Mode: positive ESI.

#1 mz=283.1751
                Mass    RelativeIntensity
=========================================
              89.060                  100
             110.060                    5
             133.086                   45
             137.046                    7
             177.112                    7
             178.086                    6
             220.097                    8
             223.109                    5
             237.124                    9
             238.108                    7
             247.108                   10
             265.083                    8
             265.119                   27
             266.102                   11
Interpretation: Small ions: 137.046 C5H5N4O+, 133.086 C6H13O3+, 110.060 C6H8NO+, 89.060 C4H9O2+. Commonly read as 133.086 (polyethylene glycol unit), 89.060 (polyethylene glycol unit), though other structures fit. Tentative formulas, best first: C12H27O7+, score 0.16. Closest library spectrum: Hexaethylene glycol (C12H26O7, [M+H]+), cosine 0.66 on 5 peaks; too weak to name it. Retention 1.4 min.

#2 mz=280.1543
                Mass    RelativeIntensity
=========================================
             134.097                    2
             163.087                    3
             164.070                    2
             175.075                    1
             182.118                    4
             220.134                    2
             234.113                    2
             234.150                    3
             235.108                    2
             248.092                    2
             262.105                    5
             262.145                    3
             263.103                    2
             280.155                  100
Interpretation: The ion is C15H22NO4+. Confidence 0.95. Retention 1.8 min.
Fragment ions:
- 280.155 C15H22NO4+ precursor
- 262.145 C15H20NO3+ (H2O lost)
- 234.150 C14H20NO2+ (CH2O2 lost)
- 234.113 C13H16NO3+ (C2H6O lost)
- 220.134 C13H18NO2+ (C2H4O2 lost)
- 182.118 C10H16NO2+ (C5H6O2 lost)
- 175.075 C11H11O2+
- 164.070 C9H10NO2+
- 134.097 C9H12N+

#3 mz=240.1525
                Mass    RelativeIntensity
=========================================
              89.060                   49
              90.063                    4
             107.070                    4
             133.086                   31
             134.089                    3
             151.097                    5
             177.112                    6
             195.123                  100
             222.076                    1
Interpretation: Likely pentaethylene glycol, OCCOCCOCCOCCOCCO (C10H22O6, [M+H]+). Likely class: Organooxygen compounds. What was isolated is the M+1 isotope of that ion. Confidence 0.83. Retention 1.8 min.

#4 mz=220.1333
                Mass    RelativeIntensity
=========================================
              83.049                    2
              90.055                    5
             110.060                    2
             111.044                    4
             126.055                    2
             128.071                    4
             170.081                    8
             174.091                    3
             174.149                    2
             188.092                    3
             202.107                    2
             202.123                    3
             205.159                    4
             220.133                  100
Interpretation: Likely formula C13H17NO2 ([M+H]+, ion C13H18NO2+). Confidence 0.74. Retention 1.8 min.
Fragment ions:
- 220.133 C13H18NO2+ precursor
- 202.123 C13H16NO+ (H2O lost)
- 174.091 C11H12NO+ (C2H6O lost)
- 128.071 C6H10NO2+ (C7H8 lost)
- 126.055 C6H8NO2+ (C7H10 lost)
- 111.044 C6H7O2+
- 110.060 C6H8NO+
- 90.055 C3H8NO2+
- 83.049 C5H7O+

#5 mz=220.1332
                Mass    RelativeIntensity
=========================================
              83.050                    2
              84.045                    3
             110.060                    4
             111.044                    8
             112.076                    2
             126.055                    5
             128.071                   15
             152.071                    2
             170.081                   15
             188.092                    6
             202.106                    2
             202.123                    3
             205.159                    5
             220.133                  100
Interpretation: Likely formula C13H17NO2 ([M+H]+, ion C13H18NO2+). Confidence 0.78. Retention 1.4 min.
Fragment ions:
- 220.133 C13H18NO2+ precursor
- 202.123 C13H16NO+ (H2O lost)
- 152.071 C8H10NO2+ (C5H8 lost)
- 128.071 C6H10NO2+ (C7H8 lost)
- 126.055 C6H8NO2+ (C7H10 lost)
- 112.076 C6H10NO+
- 111.044 C6H7O2+
- 110.060 C6H8NO+
- 84.045 C4H6NO+
- 83.050 C5H7O+

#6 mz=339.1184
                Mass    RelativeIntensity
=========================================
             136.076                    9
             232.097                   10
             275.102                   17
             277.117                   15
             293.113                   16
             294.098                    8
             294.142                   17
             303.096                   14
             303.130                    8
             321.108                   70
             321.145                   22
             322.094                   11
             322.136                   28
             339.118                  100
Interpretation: Likely formula C15H18N2O7 ([M+H]+, ion C15H19N2O7+). Retention 1.4 min.

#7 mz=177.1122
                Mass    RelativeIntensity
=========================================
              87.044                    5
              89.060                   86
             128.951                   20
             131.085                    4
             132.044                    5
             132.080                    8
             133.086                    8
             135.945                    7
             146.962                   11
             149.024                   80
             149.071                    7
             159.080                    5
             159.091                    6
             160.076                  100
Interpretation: The ion is C8H17O4+. Retention 1.7 min.

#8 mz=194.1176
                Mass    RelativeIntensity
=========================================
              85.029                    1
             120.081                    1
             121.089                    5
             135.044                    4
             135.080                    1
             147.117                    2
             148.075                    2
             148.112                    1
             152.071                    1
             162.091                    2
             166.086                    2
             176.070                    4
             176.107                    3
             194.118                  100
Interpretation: Likely formula C11H15NO2 ([M+H]+, ion C11H16NO2+). Confidence 0.88. Retention 1.6 min.
Fragment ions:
- 194.118 C11H16NO2+ precursor
- 176.107 C11H14NO+ (H2O lost)
- 166.086 C9H12NO2+ (C2H4 lost)
- 162.091 C10H12NO+ (CH4O lost)
- 152.071 C8H10NO2+ (C3H6 lost)
- 148.112 C10H14N+ (CH2O2 lost)
- 148.075 C9H10NO+ (C2H6O lost)
- 135.080 C9H11O+ (C2H5NO lost)
- 135.044 C8H7O2+ (C3H9N lost)
- 121.089 C8H11N+•
- 120.081 C8H10N+ (C3H6O2 lost)
- 85.029 C4H5O2+

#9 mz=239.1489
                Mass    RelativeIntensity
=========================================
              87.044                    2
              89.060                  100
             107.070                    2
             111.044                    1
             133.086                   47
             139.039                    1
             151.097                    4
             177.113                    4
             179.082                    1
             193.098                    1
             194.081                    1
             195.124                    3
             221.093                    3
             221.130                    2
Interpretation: Likely pentaethylene glycol, OCCOCCOCCOCCOCCO (C10H22O6, [M+H]+). Likely class: Organooxygen compounds. Confidence 0.90. Retention 1.4 min.
Possible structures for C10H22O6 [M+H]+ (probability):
- pentaethylene glycol, OCCOCCOCCOCCOCCO 0.90
- not listed 0.10
Fragment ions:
- 177.113 C8H17O4+ (*CCOCCOCCOCCO)
- 151.097 C6H15O4+ (*OCCOCCOCCO)
- 133.086 C6H13O3+ (*CCOCCOCCO)
- 89.060 C4H9O2+ (*CCOCCO)

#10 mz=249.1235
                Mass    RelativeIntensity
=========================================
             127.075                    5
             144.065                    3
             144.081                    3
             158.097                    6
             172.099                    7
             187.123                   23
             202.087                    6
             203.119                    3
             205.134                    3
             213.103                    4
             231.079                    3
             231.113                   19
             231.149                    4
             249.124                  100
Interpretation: Likely formula C13H16N2O3 ([M+H]+, ion C13H17N2O3+). Confidence 0.84. Retention 1.6 min.
Fragment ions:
- 249.124 C13H17N2O3+ precursor
- 231.113 C13H15N2O2+ (H2O lost)
- 213.103 C13H13N2O+ (2 H2O lost)
- 205.134 C12H17N2O+ (CO2 lost)
- 202.087 C12H12NO2+ (CH5NO lost)
- 187.123 C12H15N2+ (CH2O3 lost)
- 172.099 C11H12N2+•
- 158.097 C11H12N+ (C2H5NO3 lost)
- 144.081 C10H10N+
- 144.065 C6H10NO3+
- 127.075 C7H11O2+

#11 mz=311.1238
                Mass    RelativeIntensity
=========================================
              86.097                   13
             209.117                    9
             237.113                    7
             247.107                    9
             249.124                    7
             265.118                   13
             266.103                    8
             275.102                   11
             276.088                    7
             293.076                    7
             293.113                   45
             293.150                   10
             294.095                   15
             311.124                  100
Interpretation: Likely formula C14H18N2O6 ([M+H]+, ion C14H19N2O6+). Confidence 0.85. Retention 1.4 min.
Fragment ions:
- 311.124 C14H19N2O6+ precursor
- 293.113 C14H17N2O5+ (H2O lost)
- 276.088 C14H14NO5+ (H2O + NH3 lost)
- 275.102 C14H15N2O4+ (2 H2O lost)
- 266.103 C13H16NO5+ (CH3NO lost)
- 265.118 C13H17N2O4+ (CH2O2 lost)
- 249.124 C13H17N2O3+ (CH2O3 lost)
- 237.113 C13H17O4+ (CH2N2O2 lost)
- 209.117 C12H17O3+
- 86.097 C5H12N+

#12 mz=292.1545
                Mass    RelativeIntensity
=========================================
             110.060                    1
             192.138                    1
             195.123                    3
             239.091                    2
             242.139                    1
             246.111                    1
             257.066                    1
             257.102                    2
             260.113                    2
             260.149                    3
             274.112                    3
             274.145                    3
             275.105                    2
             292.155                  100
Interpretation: Likely formula C16H21NO4 ([M+H]+, ion C16H22NO4+). Confidence 0.79. Retention 1.4 min.
Possible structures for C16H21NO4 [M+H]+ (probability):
- 4-cyano-4-[(3,4-dimethoxyphenyl)methyl]hexanoic acid, CCC(C#N)(CCC(=O)O)Cc1ccc(OC)c(OC)c1 0.10
- CC1(C(=O)O)CCC(C(=O)Nc2ccccc2O)C1(C)C 0.05
- 4-cyano-4-(3,4-dimethoxyphenyl)-5-methylhexanoic acid, COc1ccc(C(C#N)(CCC(=O)O)C(C)C)cc1OC 0.05
- not listed 0.80
Fragment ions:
- 292.155 C16H22NO4+ precursor
- 274.145 C16H20NO3+ (H2O lost)
- 242.139 C12H20NO4+ (C4H2 lost)
- 192.138 C12H18NO+
- 110.060 C6H8NO+

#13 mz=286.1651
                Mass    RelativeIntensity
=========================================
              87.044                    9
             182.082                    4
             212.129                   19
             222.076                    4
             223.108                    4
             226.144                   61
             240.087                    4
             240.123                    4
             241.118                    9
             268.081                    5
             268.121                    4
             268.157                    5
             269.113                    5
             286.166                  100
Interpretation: Ion formula probably C14H24NO5+. Confidence 0.52. Retention 1.4 min.
Fragment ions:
- 286.166 C14H24NO5+ precursor
- 240.123 C12H18NO4+ (C2H6O lost)
- 226.144 C12H20NO3+ (C2H4O2 lost)
- 212.129 C11H18NO3+ (C3H6O2 lost)
- 182.082 C9H12NO3+
- 87.044 C4H7O2+

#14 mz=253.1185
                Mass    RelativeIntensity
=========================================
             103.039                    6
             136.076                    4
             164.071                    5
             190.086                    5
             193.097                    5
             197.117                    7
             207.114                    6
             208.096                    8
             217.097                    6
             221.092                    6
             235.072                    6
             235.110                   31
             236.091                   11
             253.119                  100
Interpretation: The ion is C12H17N2O4+. Confidence 0.99. Retention 1.7 min.
Fragment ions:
- 253.119 C12H17N2O4+ precursor
- 221.092 C11H13N2O3+ (CH4O lost)
- 217.097 C12H13N2O2+ (2 H2O lost)
- 207.114 C11H15N2O2+ (CH2O2 lost)
- 197.117 C11H17O3+ (CN2O lost)
- 193.097 C10H13N2O2+ (C2H4O2 lost)
- 190.086 C11H12NO2+ (CH5NO2 lost)
- 164.071 C9H10NO2+ (C3H7NO2 lost)
- 136.076 C8H10NO+
- 103.039 C4H7O3+

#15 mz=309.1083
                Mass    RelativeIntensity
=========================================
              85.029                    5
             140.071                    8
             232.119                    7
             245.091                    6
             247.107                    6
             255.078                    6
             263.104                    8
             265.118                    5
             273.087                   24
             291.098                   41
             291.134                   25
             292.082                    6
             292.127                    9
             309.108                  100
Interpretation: Likely formula C14H16N2O6 ([M+H]+, ion C14H17N2O6+). Confidence 0.80. Retention 1.5 min.
Fragment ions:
- 309.108 C14H17N2O6+ precursor
- 292.082 C14H14NO6+ (NH3 lost)
- 291.098 C14H15N2O5+ (H2O lost)
- 273.087 C14H13N2O4+ (2 H2O lost)
- 265.118 C13H17N2O4+ (CO2 lost)
- 255.078 C14H11N2O3+ (3 H2O lost)
- 247.107 C13H15N2O3+ (CH2O3 lost)
- 140.071 C7H10NO2+
- 85.029 C4H5O2+

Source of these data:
Source given for the study: Ocean Environmental Samples
Instrument: Q Exactive
This injection: method: Q Exactive LC-MS
Dataset: 220420 PlumesBlooms EnvMetabOrbi
Tags: Ocean
MassIVE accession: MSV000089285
